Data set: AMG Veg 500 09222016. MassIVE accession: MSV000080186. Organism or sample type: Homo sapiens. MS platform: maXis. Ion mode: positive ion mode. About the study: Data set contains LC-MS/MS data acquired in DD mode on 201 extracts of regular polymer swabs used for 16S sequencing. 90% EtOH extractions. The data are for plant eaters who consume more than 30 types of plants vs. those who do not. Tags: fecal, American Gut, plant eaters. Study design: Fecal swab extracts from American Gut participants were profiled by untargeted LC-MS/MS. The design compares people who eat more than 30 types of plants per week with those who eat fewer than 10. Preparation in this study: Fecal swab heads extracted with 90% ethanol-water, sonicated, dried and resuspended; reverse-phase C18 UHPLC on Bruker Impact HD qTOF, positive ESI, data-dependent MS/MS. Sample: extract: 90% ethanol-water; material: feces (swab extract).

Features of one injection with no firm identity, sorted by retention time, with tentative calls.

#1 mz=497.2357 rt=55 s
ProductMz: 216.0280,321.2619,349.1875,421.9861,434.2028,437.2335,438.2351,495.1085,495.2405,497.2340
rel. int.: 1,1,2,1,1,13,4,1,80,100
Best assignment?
Ion formula C20H42KO11+; adduct and structure open. This ion alone may not settle the call.

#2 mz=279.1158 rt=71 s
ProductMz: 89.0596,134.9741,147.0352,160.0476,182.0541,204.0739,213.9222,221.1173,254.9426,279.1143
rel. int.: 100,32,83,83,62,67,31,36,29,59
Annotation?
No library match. No confident formula. By mass alone: 89.0596 C4H9O2+. Commonly read as 89.0596 (polyethylene glycol unit), though other structures fit.

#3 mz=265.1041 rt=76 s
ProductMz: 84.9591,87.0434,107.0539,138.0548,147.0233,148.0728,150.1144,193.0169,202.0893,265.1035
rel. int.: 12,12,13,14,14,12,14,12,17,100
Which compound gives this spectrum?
Ion formula probably C12H18NaO5+. This ion alone may not settle the call.
